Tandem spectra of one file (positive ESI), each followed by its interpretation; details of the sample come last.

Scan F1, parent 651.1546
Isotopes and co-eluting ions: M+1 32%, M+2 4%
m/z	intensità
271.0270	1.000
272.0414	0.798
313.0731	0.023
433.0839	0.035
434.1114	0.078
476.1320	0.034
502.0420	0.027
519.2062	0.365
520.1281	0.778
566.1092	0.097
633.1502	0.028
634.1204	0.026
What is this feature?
Composition C29H31O17+; not identified further. This scan alone may not settle the call. Some main peaks are unassigned, so the spectrum may be mixed. Retention time: 63.6 min. Collision energy 35.

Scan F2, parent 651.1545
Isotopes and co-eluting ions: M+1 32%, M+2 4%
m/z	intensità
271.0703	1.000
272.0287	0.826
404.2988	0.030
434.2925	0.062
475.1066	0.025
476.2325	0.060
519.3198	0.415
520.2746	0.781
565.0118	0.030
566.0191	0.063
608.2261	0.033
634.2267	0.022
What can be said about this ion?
Composition C29H31O17+; not identified further. This scan alone may not settle the call. Some main peaks are unassigned, so the spectrum may be mixed. Retention time: 63.7 min. Collision energy 35.

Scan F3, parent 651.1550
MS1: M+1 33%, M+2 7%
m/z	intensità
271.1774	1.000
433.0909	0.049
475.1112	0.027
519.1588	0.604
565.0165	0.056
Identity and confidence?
Composition C29H31O17+; not identified further. This scan alone may not settle the call. Some main peaks are unassigned, so the spectrum may be mixed. Retention time: 63.8 min. Collision energy 35.

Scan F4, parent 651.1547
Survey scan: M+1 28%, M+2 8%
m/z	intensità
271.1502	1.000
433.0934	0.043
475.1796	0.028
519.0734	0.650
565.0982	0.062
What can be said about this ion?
Composition C29H31O17+; not identified further. This scan alone may not settle the call. Retention time: 63.9 min. Collision energy 35.

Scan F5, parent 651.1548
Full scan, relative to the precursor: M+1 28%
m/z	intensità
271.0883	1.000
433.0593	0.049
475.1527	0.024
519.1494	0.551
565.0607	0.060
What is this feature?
Tentative formulas, best first: C37H26F3N2O4S+ 0.25. Retention time: 64.3 min. Collision energy 35.

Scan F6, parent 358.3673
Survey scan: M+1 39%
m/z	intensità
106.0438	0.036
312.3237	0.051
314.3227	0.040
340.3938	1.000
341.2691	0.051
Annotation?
Ion formula probably C22H48NO2+. Some main peaks are unassigned, so the spectrum may be mixed. Retention time: 64.4 min. Collision energy 35.

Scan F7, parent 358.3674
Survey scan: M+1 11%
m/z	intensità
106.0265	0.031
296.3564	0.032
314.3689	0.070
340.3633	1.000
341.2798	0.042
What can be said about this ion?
Ion formula probably C22H48NO2+. Some main peaks are unassigned, so the spectrum may be mixed. Retention time: 64.6 min. Collision energy 35.

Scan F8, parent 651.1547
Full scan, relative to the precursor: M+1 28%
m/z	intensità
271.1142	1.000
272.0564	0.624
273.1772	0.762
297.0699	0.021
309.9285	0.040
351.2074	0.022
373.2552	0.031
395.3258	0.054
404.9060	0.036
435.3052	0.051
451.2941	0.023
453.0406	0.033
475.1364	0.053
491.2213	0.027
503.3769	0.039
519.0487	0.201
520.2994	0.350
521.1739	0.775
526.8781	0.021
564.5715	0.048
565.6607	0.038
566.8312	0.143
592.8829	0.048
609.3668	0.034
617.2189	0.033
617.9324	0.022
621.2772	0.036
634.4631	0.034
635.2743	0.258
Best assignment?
Tentative formulas, best first: C23H32N4O16P+ 0.09. Retention time: 64.6 min. Collision energy 35.

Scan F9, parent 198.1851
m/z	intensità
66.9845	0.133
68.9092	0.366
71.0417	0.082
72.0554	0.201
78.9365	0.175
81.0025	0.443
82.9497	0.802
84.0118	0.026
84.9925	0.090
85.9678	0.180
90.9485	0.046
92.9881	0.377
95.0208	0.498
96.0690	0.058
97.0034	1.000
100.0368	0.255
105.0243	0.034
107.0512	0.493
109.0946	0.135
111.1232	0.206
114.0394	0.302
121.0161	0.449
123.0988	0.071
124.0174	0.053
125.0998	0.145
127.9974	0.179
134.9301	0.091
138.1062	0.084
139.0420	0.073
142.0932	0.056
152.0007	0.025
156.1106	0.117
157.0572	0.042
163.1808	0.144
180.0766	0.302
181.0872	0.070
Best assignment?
Ion formula probably C12H24NO+. Some main peaks are unassigned, so the spectrum may be mixed. Retention time: 64.6 min. Collision energy 35.

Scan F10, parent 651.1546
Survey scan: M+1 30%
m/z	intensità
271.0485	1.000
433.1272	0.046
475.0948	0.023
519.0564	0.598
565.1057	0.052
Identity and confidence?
Tentative formulas, best first: C33H33O10P2+ 0.13. Retention time: 64.7 min. Collision energy 35.

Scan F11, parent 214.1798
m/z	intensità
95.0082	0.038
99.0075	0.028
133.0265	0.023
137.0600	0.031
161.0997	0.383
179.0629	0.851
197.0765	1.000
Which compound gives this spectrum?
Ion formula probably C12H24NO2+. This scan alone may not settle the call. Some main peaks are unassigned, so the spectrum may be mixed. Retention time: 64.8 min. Collision energy 35.

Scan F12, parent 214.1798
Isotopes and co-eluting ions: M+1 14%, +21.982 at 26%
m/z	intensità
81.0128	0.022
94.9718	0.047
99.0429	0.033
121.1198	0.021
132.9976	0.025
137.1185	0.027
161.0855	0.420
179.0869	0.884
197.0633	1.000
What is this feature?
Ion formula probably C12H24NO2+. This scan alone may not settle the call. Some main peaks are unassigned, so the spectrum may be mixed. Retention time: 64.8 min. Collision energy 35.

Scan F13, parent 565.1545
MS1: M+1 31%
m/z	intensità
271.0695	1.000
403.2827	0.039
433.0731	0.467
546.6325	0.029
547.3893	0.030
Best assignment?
Composition C26H29O14+; not identified further. This scan alone may not settle the call. Some main peaks are unassigned, so the spectrum may be mixed. Retention time: 64.8 min. Collision energy 35.

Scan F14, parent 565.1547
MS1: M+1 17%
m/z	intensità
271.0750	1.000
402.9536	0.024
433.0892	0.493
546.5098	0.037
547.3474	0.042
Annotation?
Composition C26H29O14+; not identified further. This scan alone may not settle the call. Retention time: 64.9 min. Collision energy 35.
Annotated peaks: 271.0750 C19H11O2+
Candidates for C26H28O14 [M+H]+, with the chance of each: Schaftoside, O=c1cc(-c2ccc(O)cc2)oc2c(C3OCC(O)C(O)C3O)c(O)c(C3OC(CO)C(O)C(O)C3O)c(O)c12, p=12%; Apiin, O=c1cc(-c2ccc(O)cc2)oc2cc(OC3OC(CO)C(O)C(O)C3OC3OCC(O)(CO)C3O)cc(O)c12, p=4%; something else, p=84%

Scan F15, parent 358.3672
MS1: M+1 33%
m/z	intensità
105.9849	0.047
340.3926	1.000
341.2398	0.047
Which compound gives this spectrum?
Composition C22H48NO2+; not identified further. This scan alone may not settle the call. Some main peaks are unassigned, so the spectrum may be mixed. Retention time: 65.0 min. Collision energy 35.

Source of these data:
Listed for the study as a whole: Petroselinum crispum, blank sample
MS platform: LTQ-FT (Thermo Fisher Scientific)
Run details: cultivar: Paramount; tissue: shoot; treatment: greenhouse grown, 15N labeled
Study: LC-MS analysis of parsley
